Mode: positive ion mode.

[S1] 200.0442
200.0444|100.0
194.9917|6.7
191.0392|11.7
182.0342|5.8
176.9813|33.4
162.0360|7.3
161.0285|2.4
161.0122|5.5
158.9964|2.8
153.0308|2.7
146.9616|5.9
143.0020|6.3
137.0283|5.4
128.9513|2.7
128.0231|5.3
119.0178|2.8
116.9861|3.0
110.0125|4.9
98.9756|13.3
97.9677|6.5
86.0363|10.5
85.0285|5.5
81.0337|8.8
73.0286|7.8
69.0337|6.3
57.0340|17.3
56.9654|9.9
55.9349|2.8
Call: Losses from the precursor: H2O to 182.0342. Fragments with one fitting formula: 81.0337 C5H5O+, 69.0337 C4H5O+, 57.0340 C3H5O+. RT 1.3 min.

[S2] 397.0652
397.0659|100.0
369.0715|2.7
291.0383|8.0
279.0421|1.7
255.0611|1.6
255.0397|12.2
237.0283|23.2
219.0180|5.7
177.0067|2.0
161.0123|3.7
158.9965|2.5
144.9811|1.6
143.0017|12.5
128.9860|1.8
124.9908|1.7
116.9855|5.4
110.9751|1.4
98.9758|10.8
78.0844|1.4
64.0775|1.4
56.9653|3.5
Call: Reads as calcium adduct ion (CaC12H21O12+). RT 1.3 min.

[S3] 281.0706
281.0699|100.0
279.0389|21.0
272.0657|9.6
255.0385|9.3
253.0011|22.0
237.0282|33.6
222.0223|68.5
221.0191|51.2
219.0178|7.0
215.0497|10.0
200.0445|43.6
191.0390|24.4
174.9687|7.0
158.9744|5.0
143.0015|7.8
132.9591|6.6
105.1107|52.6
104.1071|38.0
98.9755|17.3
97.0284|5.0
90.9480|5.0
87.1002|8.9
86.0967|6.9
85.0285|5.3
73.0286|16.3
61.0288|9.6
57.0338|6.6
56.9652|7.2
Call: Likely metal adduct ion. RT 1.3 min.

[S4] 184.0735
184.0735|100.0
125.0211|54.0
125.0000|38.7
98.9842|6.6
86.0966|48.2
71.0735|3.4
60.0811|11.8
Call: Ion formula C5H15NO4P+; adduct and structure open. RT 1.3 min.
Fragment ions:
  60.0811 = C3H10N+ (loss of C2H5O4P)
  86.0966 = C5H12N+ (loss of H3PO4)
  98.9842 = H4O4P+ (loss of C5H11N)
  125.0000 = C2H6O4P+ (loss of C3H9N)
  184.0735 = C5H15NO4P+ precursor

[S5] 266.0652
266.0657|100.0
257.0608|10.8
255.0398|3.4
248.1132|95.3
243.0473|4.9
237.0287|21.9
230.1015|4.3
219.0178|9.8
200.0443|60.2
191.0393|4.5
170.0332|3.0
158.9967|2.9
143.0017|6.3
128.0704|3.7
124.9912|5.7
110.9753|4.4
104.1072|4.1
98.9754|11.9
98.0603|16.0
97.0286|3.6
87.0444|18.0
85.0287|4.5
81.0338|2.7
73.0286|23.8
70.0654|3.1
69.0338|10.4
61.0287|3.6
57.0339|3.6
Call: Fragments with one fitting formula: 98.0603 C5H8NO+, 87.0444 C4H7O2+, 73.0286 C3H5O2+, 69.0338 C4H5O+. RT 1.3 min.

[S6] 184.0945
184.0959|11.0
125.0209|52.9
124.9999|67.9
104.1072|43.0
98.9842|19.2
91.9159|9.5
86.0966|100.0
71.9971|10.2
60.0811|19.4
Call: [M+Na]+ of C7H15NO3; best candidate, uncertain: Carnitine, C[N+](C)(C)CC(O)CC(=O)O. This scan alone may not settle the call. RT 1.4 min.
Possible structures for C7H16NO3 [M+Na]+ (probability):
  Carnitine, C[N+](C)(C)CC(O)CC(=O)O: 0.67
  other: 0.33
Fragment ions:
  60.0811 = C3H10N+ (loss of C4H5NaO3)
  86.0966 = C5H12N+ (loss of C2H3NaO3)
  104.1072 = C5H14NO+ (loss of C2HNaO2)
  125.0209 = C4H6NaO3+ (loss of C3H9N)
  184.0959 = C7H15NNaO3+ precursor

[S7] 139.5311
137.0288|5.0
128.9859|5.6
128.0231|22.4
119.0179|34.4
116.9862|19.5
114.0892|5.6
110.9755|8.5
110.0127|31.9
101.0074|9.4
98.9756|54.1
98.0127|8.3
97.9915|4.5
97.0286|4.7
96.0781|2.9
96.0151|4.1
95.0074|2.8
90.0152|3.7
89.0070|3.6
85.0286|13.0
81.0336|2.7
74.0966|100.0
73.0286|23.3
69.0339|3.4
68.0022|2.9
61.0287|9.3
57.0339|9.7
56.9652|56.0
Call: No confident match or formula. RT 1.4 min.

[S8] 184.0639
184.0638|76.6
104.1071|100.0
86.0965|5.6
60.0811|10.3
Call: Likely choline sulfate, C[N+](C)(C)CCOS(=O)(=O)[O-] (C5H13NO4S, [M+H]+). RT 1.4 min.
Possible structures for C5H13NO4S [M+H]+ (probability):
  choline sulfate, C[N+](C)(C)CCOS(=O)(=O)[O-]: 0.82
  other: 0.18
Fragment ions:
  60.0811 = C3H10N+ protonated trimethylamine
  86.0965 = C5H12N+ (loss of H2O4S)
  104.1071 = C5H14NO+ choline
  184.0638 = C5H14NO4S+ precursor

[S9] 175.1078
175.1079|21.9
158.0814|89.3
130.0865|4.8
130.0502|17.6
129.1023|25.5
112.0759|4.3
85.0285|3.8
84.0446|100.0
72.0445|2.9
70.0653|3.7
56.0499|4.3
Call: Likely Theanine, CCNC(=O)CCC(N)C(=O)O (C7H14N2O3, [M+H]+). RT 1.5 min.
Possible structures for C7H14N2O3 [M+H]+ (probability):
  Theanine, CCNC(=O)CCC(N)C(=O)O: 0.88
  other: 0.12
Fragment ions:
  56.0499 = C3H6N+ (loss of C4H9NO3)
  84.0446 = C4H6NO+ (loss of C3H9NO2)
  112.0759 = C6H10NO+ (loss of CH5NO2)
  129.1023 = C6H13N2O+ (loss of CH2O2)
  130.0502 = C5H8NO3+ (loss of C2H7N)
  130.0865 = C6H12NO2+ (loss of CH3NO)
  158.0814 = C7H12NO3+ (loss of NH3)
  175.1079 = C7H15N2O3+ precursor

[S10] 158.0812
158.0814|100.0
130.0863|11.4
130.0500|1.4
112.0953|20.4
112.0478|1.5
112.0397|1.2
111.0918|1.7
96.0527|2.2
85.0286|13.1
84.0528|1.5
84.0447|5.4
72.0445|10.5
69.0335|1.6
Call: Ion formula C7H12NO3+; adduct and structure open. RT 1.5 min.
Possible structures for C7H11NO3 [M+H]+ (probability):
  N-ethyl-5-oxooxolane-2-carboxamide, CCNC(=O)C1CCC(=O)O1: 0.18
  other: 0.82
Fragment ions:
  69.0335 = C4H5O+ (loss of C3H7NO2)
  72.0445 = C3H6NO+ (loss of C4H6O2)
  84.0447 = C4H6NO+ (loss of C3H6O2)
  85.0286 = C4H5O2+ (loss of C3H7NO)
  112.0397 = C5H6NO2+ (loss of C2H6O)
  130.0500 = C5H8NO3+ (loss of C2H4)
  130.0863 = C6H12NO2+ (loss of CO)
  158.0814 = C7H12NO3+ precursor

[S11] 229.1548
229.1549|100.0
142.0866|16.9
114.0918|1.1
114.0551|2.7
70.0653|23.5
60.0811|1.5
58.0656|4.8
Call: Tentatively Tmap, CC(C(=O)N1CCCC1C(=O)[O-])[N+](C)(C)C or a related isomer (C11H21N2O3, [M]+). Class: Carboxylic acids and derivatives. RT 1.5 min.
Possible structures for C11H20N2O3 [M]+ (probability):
  Tmap, CC(C(=O)N1CCCC1C(=O)[O-])[N+](C)(C)C: 0.44
  other: 0.56
Fragment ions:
  58.0656 = C3H8N+ (loss of C8H13NO3)
  60.0811 = C3H10N+ (loss of C8H11NO3)
  70.0653 = C4H8N+ (loss of C7H13NO3)
  114.0551 = C5H8NO2+ (loss of C6H13NO)
  114.0918 = C6H12NO+ (loss of C5H9NO2)
  142.0866 = C7H12NO2+ (loss of C4H9NO)
  229.1549 = C11H21N2O3+ precursor

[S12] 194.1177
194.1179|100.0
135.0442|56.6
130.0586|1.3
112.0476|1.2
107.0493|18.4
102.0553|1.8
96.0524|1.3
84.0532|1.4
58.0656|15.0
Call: Tentatively (4-carboxyphenyl)methyl-trimethylazanium, C[N+](C)(C)Cc1ccc(C(=O)O)cc1 or a related isomer (C11H16NO2, [M]+). RT 1.5 min.
Possible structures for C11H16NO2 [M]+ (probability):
  (4-carboxyphenyl)methyl-trimethylazanium, C[N+](C)(C)Cc1ccc(C(=O)O)cc1: 0.34
  (3-carboxyphenyl)methyl-trimethylazanium, C[N+](C)(C)Cc1cccc(C(=O)O)c1: 0.06
  other: 0.60
Fragment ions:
  58.0656 = C3H8N+ (loss of C8H8O2)
  107.0493 = C7H7O+ (loss of C4H9NO)
  135.0442 = C8H7O2+ (loss of C3H9N)
  194.1179 = C11H16NO2+ precursor

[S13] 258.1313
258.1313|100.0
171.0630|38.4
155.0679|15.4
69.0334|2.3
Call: Best ion formula, uncertain: C10H21NNaO5+. RT 1.5 min.
Fragment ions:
  69.0334 = C4H5O+ (loss of C6H16NNaO4)
  155.0679 = C6H12NaO3+ (loss of C4H9NO2)
  171.0630 = C6H12NaO4+ (loss of C4H9NO)
  258.1313 = C10H21NNaO5+ precursor

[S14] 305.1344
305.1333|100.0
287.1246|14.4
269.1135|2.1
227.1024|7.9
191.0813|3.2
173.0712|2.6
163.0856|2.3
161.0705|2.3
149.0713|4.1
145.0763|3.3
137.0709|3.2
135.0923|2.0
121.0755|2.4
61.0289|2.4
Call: Tentatively Deoxyfructosazine, OCC(O)C(O)Cc1cnc(C(O)C(O)C(O)CO)cn1 or a related isomer (C12H20N2O7, [M+H]+). RT 1.5 min.
Possible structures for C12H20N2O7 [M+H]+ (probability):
  Deoxyfructosazine, OCC(O)C(O)Cc1cnc(C(O)C(O)C(O)CO)cn1: 0.33
  OCC(O)C(O)Cc1cncc(C(O)C(O)C(O)CO)n1: 0.20
  OCC(O)CC(O)c1cnc(C(O)C(O)C(O)CO)cn1: 0.04
  other: 0.43
Fragment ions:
  61.0289 = C2H5O2+
  121.0755 = C7H9N2+ (loss of C5H12O7)
  135.0923 = C8H11N2+ (loss of C4H10O7)
  137.0709 = C7H9N2O+ (loss of C5H12O6)
  145.0763 = C9H9N2+ (loss of C3H12O7)
  149.0713 = C8H9N2O+ (loss of C4H12O6)
  161.0705 = C9H9N2O+ (loss of C3H12O6)
  173.0712 = C10H9N2O+ (loss of C2H12O6)
  191.0813 = C10H11N2O2+ (loss of C2H10O5)
  227.1024 = C10H15N2O4+ (loss of C2H6O3)
  269.1135 = C12H17N2O5+ (loss of 2 H2O)
  287.1246 = C12H19N2O6+ (loss of H2O)
  305.1333 = C12H21N2O7+ precursor

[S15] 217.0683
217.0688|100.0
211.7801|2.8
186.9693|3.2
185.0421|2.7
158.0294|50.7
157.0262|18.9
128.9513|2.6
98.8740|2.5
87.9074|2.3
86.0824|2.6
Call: Likely inorganic or metal-containing ion. This scan alone may not settle the call. RT 1.6 min.

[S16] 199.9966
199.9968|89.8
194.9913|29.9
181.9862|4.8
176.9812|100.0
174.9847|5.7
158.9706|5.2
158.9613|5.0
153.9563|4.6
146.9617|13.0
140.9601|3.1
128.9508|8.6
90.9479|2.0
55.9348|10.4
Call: Likely inorganic or metal-containing ion. RT 2.0 min.

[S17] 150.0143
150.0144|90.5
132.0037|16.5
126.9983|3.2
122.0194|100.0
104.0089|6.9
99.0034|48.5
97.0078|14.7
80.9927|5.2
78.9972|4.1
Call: Losses from the precursor: H2O to 132.0037, CO to 122.0194. RT 2.1 min.

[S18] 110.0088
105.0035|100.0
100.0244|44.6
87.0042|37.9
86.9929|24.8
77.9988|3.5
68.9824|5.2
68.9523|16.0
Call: Reads as magnesium adduct ion (MgC3H4NO2+). RT 2.2 min.

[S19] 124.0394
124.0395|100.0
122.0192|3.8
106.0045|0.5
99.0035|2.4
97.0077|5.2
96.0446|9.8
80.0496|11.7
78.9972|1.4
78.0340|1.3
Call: Likely nicotinic acid, O=C(O)c1cccnc1 (C6H5NO2, [M+H]+). RT 2.2 min.
Possible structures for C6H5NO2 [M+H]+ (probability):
  nicotinic acid, O=C(O)c1cccnc1: 0.87
  other: 0.13
Fragment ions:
  78.0340 = C5H4N+ (loss of CH2O2)
  80.0496 = C5H6N+ (loss of CO2)
  96.0446 = C5H6NO+ (loss of CO)
  124.0395 = C6H6NO2+ precursor

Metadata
Source: Camellia sinensis
Mass spectrometer: Thermo Q-Exactive Focus
Factory: Hubei Zhaoliqiao Tea Factory Co. Ltd
Time: 2 years storage
Material: dark tea leaves
Treatment: Qingzhuan brick tea
Project: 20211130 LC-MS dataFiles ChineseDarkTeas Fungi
Tags: Chinese dark teas, fungi
